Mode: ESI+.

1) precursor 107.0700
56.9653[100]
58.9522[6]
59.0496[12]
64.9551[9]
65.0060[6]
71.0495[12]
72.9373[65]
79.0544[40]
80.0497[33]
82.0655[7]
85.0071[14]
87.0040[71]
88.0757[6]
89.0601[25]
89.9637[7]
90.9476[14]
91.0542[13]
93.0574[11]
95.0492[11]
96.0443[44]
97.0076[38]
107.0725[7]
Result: Tentative composition C4H11O3+. Much of the strong signal is not assigned to this ion. Retention 0.5 min.

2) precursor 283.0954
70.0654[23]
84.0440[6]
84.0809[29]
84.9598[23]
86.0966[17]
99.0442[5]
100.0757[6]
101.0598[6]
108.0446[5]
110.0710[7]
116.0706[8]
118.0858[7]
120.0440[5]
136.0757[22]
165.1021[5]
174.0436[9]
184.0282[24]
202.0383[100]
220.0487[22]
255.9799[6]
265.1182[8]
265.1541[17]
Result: Reads as calcium adduct ion (CaC11H19N2O4+). A better scan would help confirm this. Retention 0.5 min.

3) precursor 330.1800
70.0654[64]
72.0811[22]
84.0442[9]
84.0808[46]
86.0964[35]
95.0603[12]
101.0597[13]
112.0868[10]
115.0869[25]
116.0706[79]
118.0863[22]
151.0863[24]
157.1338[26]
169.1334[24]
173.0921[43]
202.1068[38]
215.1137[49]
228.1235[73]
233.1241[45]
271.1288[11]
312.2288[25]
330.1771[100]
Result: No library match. No formula scored well. Small ions: 173.0921 C7H13N2O3+, 157.1338 C8H17N2O+, 118.0863 C5H12NO2+, 116.0706 C5H10NO2+, 115.0869 C5H11N2O+, 112.0868 C5H10N3+, 95.0603 C5H7N2+, 86.0964 C5H12N+, 84.0808 C5H10N+, 84.0442 C4H6NO+, 72.0811 C4H10N+, 70.0654 C4H8N+. Retention 0.4 min.

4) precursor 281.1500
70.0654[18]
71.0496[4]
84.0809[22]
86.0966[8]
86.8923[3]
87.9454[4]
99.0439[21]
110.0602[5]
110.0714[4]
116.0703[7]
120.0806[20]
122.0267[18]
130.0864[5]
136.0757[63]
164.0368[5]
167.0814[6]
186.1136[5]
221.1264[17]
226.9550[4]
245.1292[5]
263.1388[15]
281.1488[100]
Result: Likely formula C14H20N2O4 ([M+H]+, ion C14H21N2O4+). Retention 0.5 min.
Peak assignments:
- 70.0654 C4H8N+
- 71.0496 C4H7O+
- 84.0809 C5H10N+
- 86.0966 C5H12N+
- 99.0439 C5H7O2+
- 110.0602 C6H8NO+
- 116.0703 C5H10NO2+
- 120.0806 C8H10N+
- 130.0864 C6H12NO2+
- 136.0757 C8H10NO+
- 167.0814 C8H11N2O2+
- 245.1292 C14H17N2O2+ loss of 2 H2O
- 263.1388 C14H19N2O3+ loss of H2O
- 281.1488 C14H21N2O4+ precursor

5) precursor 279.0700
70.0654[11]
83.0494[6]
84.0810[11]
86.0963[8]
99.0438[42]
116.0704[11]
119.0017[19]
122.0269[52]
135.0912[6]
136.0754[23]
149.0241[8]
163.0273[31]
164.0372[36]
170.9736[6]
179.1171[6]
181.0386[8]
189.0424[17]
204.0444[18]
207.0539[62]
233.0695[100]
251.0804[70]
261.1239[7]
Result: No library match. No formula scored well. Small ions: 116.0704 C5H10NO2+, 83.0494 C5H7O+, 70.0654 C4H8N+. Retention 0.5 min.

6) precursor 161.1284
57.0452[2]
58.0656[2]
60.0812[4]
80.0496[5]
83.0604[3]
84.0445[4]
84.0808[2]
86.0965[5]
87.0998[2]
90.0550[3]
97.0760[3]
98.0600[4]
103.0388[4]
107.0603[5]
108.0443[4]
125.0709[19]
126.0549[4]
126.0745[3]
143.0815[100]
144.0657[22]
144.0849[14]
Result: Tentative composition C7H17N2O2+. Much of the strong signal is not assigned to this ion. Retention 0.3 min.

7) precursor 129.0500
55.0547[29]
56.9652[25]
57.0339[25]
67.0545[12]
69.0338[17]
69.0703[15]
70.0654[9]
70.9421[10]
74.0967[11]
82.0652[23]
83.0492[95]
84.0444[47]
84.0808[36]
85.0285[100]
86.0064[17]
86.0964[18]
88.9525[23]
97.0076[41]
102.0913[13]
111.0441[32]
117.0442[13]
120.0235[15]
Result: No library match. No formula scored well. Small ions: 82.0652 C5H8N+, 70.0654 C4H8N+, 69.0703 C5H9+, 67.0545 C5H7+, 55.0547 C4H7+. Retention 0.5 min.

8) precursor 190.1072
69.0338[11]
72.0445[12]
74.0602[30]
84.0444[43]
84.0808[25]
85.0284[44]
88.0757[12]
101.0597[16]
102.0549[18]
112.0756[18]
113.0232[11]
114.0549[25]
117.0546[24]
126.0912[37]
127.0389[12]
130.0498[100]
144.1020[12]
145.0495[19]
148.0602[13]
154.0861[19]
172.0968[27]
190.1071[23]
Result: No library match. No formula scored well. Mass differences fit H2O to 172.0968, 2 H2O to 154.0861, C2H7N to 145.0495, CH2O2 + H2O to 126.0912. Small ions: 144.1020 C7H14NO2+, 130.0498 C5H8NO3+, 117.0546 C5H9O3+, 114.0549 C5H8NO2+, 102.0549 C4H8NO2+, 101.0597 C5H9O2+, 88.0757 C4H10NO+, 85.0284 C4H5O2+, 84.0808 C5H10N+, 84.0444 C4H6NO+, 74.0602 C3H8NO+, 72.0445 C3H6NO+, 69.0338 C4H5O+. Retention 0.3 min.

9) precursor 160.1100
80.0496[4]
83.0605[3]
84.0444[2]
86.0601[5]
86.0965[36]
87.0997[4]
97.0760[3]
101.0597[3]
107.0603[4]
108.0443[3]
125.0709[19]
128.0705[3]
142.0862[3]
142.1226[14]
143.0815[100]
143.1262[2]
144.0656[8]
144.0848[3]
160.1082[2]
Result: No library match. No formula scored well. Small ions: 143.0815 C6H11N2O2+, 86.0965 C5H12N+. Retention 0.3 min.

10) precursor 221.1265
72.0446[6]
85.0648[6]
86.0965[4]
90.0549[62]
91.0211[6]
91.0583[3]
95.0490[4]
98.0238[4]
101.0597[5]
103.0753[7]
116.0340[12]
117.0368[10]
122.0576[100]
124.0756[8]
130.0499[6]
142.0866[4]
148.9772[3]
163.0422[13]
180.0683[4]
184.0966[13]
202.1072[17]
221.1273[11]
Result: Tentative composition C10H18N2NaO2+. Another ion of the same compound would help confirm this. Retention 0.5 min.
Peak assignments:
- 72.0446 C3H6NO+
- 85.0648 C5H9O+
- 86.0965 C5H12N+
- 90.0549 C3H8NO2+
- 95.0490 C6H7O+
- 101.0597 C5H9O2+
- 103.0753 C5H11O2+
- 122.0576 C5H9NNaO+ loss of C5H9NO
- 124.0756 C7H10NO+ loss of C3H8NNaO
- 221.1273 C10H18N2NaO2+ precursor

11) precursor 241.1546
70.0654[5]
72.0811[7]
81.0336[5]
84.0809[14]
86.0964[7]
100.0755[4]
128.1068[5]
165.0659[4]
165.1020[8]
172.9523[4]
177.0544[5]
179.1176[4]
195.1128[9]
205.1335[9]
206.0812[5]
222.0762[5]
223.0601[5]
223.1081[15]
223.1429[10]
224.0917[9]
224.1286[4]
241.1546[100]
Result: Tentative composition C12H21N2O3+. Retention 0.4 min.
Peak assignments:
- 70.0654 C4H8N+
- 72.0811 C4H10N+
- 81.0336 C5H5O+
- 84.0809 C5H10N+
- 86.0964 C5H12N+
- 100.0755 C5H10NO+
- 128.1068 C7H14NO+
- 165.1020 C9H13N2O+ loss of C3H8O2
- 179.1176 C10H15N2O+ loss of C2H6O2
- 195.1128 C10H15N2O2+ loss of C2H6O
- 205.1335 C12H17N2O+ loss of 2 H2O
- 224.1286 C12H18NO3+ loss of NH3
- 241.1546 C12H21N2O3+ precursor

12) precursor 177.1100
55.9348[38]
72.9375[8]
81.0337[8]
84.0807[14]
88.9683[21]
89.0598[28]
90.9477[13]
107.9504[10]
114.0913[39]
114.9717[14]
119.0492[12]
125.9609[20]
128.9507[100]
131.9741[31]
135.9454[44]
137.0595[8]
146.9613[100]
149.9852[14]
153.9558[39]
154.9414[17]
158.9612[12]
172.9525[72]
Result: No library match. No formula scored well. Small ions: 84.0807 C5H10N+. Retention 0.5 min.

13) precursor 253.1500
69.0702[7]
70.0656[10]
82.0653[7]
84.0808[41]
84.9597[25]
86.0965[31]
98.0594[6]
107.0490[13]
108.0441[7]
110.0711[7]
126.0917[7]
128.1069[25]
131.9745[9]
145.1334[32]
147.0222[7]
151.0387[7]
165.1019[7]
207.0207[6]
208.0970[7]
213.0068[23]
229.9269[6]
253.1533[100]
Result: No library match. No formula scored well. Small ions: 86.0965 C5H12N+, 84.0808 C5H10N+, 82.0653 C5H8N+, 70.0656 C4H8N+. Retention 0.6 min.

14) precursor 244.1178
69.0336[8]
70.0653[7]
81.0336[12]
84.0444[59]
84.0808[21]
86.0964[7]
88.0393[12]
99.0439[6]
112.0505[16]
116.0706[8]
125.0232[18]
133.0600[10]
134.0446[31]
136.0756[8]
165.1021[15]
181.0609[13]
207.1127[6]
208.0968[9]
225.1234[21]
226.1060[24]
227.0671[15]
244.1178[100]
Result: Tentative composition C11H18NO5+. Retention 0.3 min.
Peak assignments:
- 69.0336 C4H5O+
- 70.0653 C4H8N+
- 81.0336 C5H5O+
- 84.0444 C4H6NO+
- 84.0808 C5H10N+
- 86.0964 C5H12N+
- 88.0393 C3H6NO2+
- 99.0439 C5H7O2+
- 116.0706 C5H10NO2+
- 125.0232 C6H5O3+
- 134.0446 C4H8NO4+
- 136.0756 C8H10NO+
- 208.0968 C11H14NO3+ loss of 2 H2O
- 244.1178 C11H18NO5+ precursor

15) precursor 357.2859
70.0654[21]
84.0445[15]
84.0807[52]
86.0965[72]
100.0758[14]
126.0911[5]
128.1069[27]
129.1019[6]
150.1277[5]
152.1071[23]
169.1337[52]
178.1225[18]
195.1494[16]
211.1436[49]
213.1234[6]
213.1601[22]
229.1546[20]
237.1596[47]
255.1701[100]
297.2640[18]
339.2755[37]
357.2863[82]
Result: Likely formula C18H36N4O3 ([M+H]+, ion C18H37N4O3+). Retention 0.5 min.
Peak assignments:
- 70.0654 C4H8N+
- 84.0445 C4H6NO+
- 84.0807 C5H10N+
- 86.0965 C5H12N+
- 100.0758 C5H10NO+
- 126.0911 C7H12NO+
- 128.1069 C7H14NO+
- 129.1019 C6H13N2O+
- 150.1277 C10H16N+
- 152.1071 C9H14NO+
- 169.1337 C9H17N2O+
- 178.1225 C11H16NO+
- 195.1494 C11H19N2O+
- 211.1436 C11H19N2O2+
- 213.1234 C10H17N2O3+
- 213.1601 C11H21N2O2+
- 229.1546 C11H21N2O3+
- 255.1701 C13H23N2O3+
- 297.2640 C16H33N4O+ loss of C2H4O2
- 339.2755 C18H35N4O2+ loss of H2O
- 357.2863 C18H37N4O3+ precursor

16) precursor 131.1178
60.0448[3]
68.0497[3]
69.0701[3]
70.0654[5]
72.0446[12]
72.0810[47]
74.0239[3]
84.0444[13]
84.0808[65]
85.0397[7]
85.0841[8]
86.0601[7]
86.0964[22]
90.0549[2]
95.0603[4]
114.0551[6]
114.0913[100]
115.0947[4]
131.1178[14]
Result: The ion is C6H15N2O+. A better scan would help confirm this. Retention 0.3 min.
Chance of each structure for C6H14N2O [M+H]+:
- N-acetylputrescine, CC(=O)NCCCCN, p=16%
- N-(5-aminopentyl)formamide, NCCCCCNC=O, p=3%
- something else, p=81%
Peak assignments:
- 70.0654 C4H8N+ loss of C2H7NO
- 72.0446 C3H6NO+ loss of C3H9N
- 72.0810 C4H10N+ loss of C2H5NO
- 84.0808 C5H10N+ loss of CH5NO
- 86.0601 C4H8NO+ loss of C2H7N
- 86.0964 C5H12N+ loss of CH3NO
- 114.0913 C6H12NO+ loss of NH3
- 131.1178 C6H15N2O+ precursor

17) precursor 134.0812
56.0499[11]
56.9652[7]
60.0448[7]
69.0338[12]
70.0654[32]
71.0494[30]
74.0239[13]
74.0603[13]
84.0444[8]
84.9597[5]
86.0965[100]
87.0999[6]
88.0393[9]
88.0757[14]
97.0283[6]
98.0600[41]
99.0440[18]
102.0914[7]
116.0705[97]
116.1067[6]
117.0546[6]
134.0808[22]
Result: Likely formula C5H11NO3 ([M+H]+, ion C5H12NO3+). Likely class: Carboxylic acids and derivatives. Retention 0.3 min.
Chance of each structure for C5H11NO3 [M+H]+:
- 5-amino-3-hydroxypentanoic acid, NCCC(O)CC(=O)O, p=17%
- 4-amino-4-hydroxy-3-methylbutanoic acid, CC(CC(=O)O)C(N)O, p=5%
- something else, p=78%
Peak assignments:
- 56.0499 C3H6N+ loss of C2H6O3
- 60.0448 C2H6NO+ loss of C3H6O2
- 69.0338 C4H5O+ loss of CH7NO2
- 70.0654 C4H8N+ loss of CH2O2 + H2O
- 71.0494 C4H7O+ loss of CH5NO2
- 74.0239 C2H4NO2+ loss of C3H8O
- 74.0603 C3H8NO+ loss of C2H4O2
- 84.0444 C4H6NO+ loss of CH6O2
- 88.0393 C3H6NO2+ loss of C2H6O
- 88.0757 C4H10NO+ loss of CH2O2
- 98.0600 C5H8NO+ loss of 2 H2O
- 99.0440 C5H7O2+ loss of H2O + NH3
- 116.0705 C5H10NO2+ loss of H2O
- 117.0546 C5H9O3+ loss of NH3
- 134.0808 C5H12NO3+ precursor

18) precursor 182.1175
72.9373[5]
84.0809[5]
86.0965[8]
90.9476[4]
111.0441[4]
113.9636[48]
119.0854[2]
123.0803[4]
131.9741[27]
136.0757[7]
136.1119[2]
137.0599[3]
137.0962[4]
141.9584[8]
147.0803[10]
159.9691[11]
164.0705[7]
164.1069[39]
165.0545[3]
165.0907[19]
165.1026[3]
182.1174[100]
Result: Likely formula C10H15NO2 ([M+H]+, ion C10H16NO2+). Retention 0.4 min.

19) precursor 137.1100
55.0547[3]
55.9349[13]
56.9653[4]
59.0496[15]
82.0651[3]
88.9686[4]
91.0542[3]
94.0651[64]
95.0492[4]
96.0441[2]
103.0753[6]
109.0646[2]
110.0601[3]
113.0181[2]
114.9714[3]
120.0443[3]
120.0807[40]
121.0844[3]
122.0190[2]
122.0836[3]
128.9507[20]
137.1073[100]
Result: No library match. No formula scored well. Retention 0.4 min.

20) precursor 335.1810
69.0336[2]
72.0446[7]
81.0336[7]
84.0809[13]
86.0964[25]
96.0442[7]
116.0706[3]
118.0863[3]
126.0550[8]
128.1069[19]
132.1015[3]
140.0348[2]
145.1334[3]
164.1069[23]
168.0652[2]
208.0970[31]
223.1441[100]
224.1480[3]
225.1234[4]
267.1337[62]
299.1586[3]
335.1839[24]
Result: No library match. Candidate ion formulas, none certain: C14H27N2O7+ (95% of fragment height). Assuming C14H27N2O7+: main product ions: 267.1337 C13H19N2O4+, 223.1441 C12H19N2O2+, 208.0970 C11H14NO3+, 164.1069 C10H14NO+, 128.1069 C7H14NO+, 126.0550 C6H8NO2+, 96.0442 C5H6NO+, 86.0964 C5H12N+, 84.0809 C5H10N+, 81.0336 C5H5O+, 72.0446 C3H6NO+. Retention 0.4 min.

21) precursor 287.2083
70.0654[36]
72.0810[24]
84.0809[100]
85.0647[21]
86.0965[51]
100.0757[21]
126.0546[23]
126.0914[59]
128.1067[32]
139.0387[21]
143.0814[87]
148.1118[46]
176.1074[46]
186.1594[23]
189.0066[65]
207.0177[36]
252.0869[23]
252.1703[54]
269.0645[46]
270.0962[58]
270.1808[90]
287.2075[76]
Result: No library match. Candidate ion formulas, none certain: C13H27N4O3+ (75% of fragment height). If right, neutral C13H26N4O3, [M+H]+. Assuming C13H27N4O3+: peaks explained: 270.1808 C13H24N3O3+, 252.1703 C13H22N3O2+, 186.1594 C9H20N3O+, 176.1074 C11H14NO+, 148.1118 C10H14N+, 143.0814 C6H11N2O2+, 139.0387 C7H7O3+, 128.1067 C7H14NO+, 126.0914 C7H12NO+, 126.0546 C6H8NO2+, 100.0757 C5H10NO+, 86.0965 C5H12N+, 85.0647 C5H9O+, 84.0809 C5H10N+, 72.0810 C4H10N+, 70.0654 C4H8N+. Mass differences fit NH3 to 270.1808, H2O + NH3 to 252.1703. Retention 0.5 min.

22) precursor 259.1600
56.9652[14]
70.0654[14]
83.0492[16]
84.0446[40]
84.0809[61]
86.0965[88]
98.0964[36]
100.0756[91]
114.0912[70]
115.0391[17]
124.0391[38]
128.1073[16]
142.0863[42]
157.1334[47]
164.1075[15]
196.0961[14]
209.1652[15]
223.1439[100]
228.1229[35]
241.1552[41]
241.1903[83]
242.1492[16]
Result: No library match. No formula scored well. Small ions: 128.1073 C7H14NO+, 98.0964 C6H12N+, 86.0965 C5H12N+, 84.0809 C5H10N+, 84.0446 C4H6NO+, 70.0654 C4H8N+. Retention 0.5 min.

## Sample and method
Species: Homo sapiens
Mass spectrometer: Q Exactive
Preparation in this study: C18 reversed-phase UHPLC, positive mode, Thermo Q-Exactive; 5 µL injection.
Run details: method: C18 reversed-phase, positive mode, Q Exactive; time: 19:00
Title: SEED - - part 1 Jan 2018
Tags: SEED, Human
